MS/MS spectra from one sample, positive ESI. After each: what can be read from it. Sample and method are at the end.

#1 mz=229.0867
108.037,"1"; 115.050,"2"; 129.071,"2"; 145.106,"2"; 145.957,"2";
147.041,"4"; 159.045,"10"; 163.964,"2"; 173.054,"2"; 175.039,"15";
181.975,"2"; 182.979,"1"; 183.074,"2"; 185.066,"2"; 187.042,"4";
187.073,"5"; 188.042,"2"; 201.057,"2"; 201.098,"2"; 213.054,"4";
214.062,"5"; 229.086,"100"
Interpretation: Ion formula C14H13O3+; adduct and structure open. Observed at 12.2 min.

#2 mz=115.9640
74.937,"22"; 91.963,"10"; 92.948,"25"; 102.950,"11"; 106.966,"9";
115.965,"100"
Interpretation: Likely inorganic or metal-containing ion. (p = 0.65). Observed at 11.9 min.

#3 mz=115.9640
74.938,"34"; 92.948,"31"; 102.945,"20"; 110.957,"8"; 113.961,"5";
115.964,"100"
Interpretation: Likely inorganic or metal-containing ion. (p = 0.80). Observed at 11.9 min.

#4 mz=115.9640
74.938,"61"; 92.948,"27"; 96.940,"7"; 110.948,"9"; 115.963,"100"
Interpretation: Likely inorganic or metal-containing ion. (p = 0.80). Observed at 12.2 min.

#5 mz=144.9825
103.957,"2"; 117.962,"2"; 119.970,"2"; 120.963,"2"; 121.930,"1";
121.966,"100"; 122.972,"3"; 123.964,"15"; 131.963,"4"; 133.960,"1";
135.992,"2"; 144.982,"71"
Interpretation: Likely inorganic or metal-containing ion. (p = 0.80). Observed at 12.2 min.

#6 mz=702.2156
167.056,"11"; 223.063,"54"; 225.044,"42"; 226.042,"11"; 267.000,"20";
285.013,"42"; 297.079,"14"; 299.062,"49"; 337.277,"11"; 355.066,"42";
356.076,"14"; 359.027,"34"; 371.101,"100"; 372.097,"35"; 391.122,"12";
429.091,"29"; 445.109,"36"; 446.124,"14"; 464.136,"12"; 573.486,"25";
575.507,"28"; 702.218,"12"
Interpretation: Likely siloxane background ion. (p = 0.95). Observed at 12.0 min.

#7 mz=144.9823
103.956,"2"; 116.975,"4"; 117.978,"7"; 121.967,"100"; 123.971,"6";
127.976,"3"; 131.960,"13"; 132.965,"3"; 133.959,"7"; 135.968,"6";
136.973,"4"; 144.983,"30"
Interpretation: Likely inorganic or metal-containing ion. (p = 0.80). Observed at 12.2 min.

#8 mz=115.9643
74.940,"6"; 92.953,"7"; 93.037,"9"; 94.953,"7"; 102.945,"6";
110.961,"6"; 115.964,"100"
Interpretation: Likely inorganic or metal-containing ion. (p = 0.65). Observed at 11.8 min.

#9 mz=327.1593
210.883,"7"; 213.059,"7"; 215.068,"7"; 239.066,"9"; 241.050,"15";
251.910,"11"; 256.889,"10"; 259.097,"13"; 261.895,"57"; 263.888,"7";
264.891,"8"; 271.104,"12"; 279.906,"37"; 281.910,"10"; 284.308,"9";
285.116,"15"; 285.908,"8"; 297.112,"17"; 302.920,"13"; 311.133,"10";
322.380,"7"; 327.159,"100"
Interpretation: Ion formula C20H23O4+; adduct and structure open. A better scan would help confirm this. Some main peaks are unassigned, so the spectrum may be mixed. Observed at 12.4 min.

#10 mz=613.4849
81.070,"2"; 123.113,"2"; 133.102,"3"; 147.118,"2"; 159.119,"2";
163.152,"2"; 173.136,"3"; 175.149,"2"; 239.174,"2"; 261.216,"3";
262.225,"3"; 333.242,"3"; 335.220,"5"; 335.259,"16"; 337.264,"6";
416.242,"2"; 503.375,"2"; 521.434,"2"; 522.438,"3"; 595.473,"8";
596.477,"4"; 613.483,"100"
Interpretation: Ion C39H65O5+, likely [M+H]+ of C39H64O5; structure open. (p = 0.86). Observed at 12.1 min.
Peaks: 613.483 = C39H65O5+ (precursor); 595.473 = C39H63O4+; 521.434 = C36H57O2+; 503.375 = C31H51O5+; 335.259 = C21H35O3+; 333.242 = C21H33O3+; 175.149 = C13H19+; 133.102 = C10H13+; 81.070 = C6H9+

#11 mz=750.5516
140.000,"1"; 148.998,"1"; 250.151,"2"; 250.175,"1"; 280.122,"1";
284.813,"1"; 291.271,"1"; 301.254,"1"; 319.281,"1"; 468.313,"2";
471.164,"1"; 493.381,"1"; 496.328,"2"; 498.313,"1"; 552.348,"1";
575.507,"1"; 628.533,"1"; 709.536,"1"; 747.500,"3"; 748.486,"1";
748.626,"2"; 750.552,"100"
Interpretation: Ion formula probably C41H77NNaO9+. This ion alone may not settle the call. Observed at 12.0 min.

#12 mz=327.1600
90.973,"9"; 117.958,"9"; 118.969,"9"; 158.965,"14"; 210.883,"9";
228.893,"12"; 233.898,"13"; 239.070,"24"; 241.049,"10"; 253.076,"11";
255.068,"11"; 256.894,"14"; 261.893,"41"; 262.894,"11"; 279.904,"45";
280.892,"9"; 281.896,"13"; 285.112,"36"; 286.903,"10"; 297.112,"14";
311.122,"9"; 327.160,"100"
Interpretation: Ion formula probably C20H23O4+. Observed at 12.4 min.

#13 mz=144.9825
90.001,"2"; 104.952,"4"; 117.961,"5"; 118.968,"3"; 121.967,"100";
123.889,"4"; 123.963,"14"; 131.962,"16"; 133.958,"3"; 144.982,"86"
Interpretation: Likely inorganic or metal-containing ion. (p = 0.80). Observed at 12.2 min.

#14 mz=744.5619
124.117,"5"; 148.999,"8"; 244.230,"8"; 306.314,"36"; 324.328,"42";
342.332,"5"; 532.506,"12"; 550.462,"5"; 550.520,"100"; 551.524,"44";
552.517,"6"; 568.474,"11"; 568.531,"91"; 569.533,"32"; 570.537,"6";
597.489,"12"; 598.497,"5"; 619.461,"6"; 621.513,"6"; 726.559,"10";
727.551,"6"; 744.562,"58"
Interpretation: Ion C41H78NO10+, likely [M+H]+ of C41H77NO10; structure open. Likely class: Sphingolipids. (p = 0.87). Observed at 11.9 min.
Possible structures for C41H77NO10 [M+H]+ (probability): 0.30 CCCCCCCCCCCCC(O)C(=O)NC(COC1OC(C(=O)O)C(O)C(O)C1O)C(O)CCCCCCCCCC1CC1CCCCCC; 0.04 CCCCCCCCCCCCC(O)C(=O)NC(COC1OC(C(=O)O)C(O)C(O)C1O)C(O)CCCCCCCCCC1(CCCCCC)CC1; 0.66 not listed
Peaks: 744.562 = C41H78NO10+ (precursor); 597.489 = C39H65O4+; 568.531 = C35H70NO4+; 552.517 = C38H66NO+; 550.520 = C35H68NO3+; 324.328 = C21H42NO+

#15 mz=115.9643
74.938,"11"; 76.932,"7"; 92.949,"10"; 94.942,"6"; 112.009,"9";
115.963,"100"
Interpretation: Likely inorganic or metal-containing ion. (p = 0.65). Observed at 12.4 min.

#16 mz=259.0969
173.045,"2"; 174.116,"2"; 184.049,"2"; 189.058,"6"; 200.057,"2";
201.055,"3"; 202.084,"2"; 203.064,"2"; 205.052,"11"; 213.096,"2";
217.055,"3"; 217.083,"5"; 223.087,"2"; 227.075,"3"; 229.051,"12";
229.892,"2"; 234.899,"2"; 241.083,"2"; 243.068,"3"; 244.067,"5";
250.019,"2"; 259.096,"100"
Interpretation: Ion C15H15O4+, likely [M+H]+ of C15H14O4; structure open. Observed at 12.0 min.

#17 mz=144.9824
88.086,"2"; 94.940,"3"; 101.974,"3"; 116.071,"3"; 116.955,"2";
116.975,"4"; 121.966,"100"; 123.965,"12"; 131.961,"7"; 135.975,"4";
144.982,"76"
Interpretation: Likely inorganic or metal-containing ion. (p = 0.80). Observed at 12.3 min.

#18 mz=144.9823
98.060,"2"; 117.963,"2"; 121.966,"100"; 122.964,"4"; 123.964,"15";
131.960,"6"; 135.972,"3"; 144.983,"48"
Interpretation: Likely inorganic or metal-containing ion. (p = 0.80). Observed at 12.1 min.

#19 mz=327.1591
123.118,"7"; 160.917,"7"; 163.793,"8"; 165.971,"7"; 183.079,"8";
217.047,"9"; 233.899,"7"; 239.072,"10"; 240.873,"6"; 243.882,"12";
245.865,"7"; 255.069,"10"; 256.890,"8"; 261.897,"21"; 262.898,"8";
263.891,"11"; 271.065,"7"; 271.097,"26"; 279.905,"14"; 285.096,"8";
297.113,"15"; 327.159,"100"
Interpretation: Ion formula probably C20H23O4+. Observed at 11.9 min.

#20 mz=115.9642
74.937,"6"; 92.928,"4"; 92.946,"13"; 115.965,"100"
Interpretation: Likely inorganic or metal-containing ion. A better scan would help confirm this. (p = 0.78). Observed at 11.9 min.

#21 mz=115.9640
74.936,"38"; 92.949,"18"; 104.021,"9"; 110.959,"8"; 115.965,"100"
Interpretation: Likely inorganic or metal-containing ion. (p = 0.80). Observed at 11.9 min.

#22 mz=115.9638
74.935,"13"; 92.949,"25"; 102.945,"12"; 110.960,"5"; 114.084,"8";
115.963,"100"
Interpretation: Likely inorganic or metal-containing ion. (p = 0.80). Observed at 11.9 min.

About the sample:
Organism or sample type: Citrus sinensis
Instrument: maXis 4G
Preparation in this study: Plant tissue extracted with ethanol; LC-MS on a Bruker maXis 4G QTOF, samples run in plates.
Genotype: rootstock: Swingle
Health: Unclassified
Hlb disease rating: 2.5
Strain: Valencia
Material: Roots
Study: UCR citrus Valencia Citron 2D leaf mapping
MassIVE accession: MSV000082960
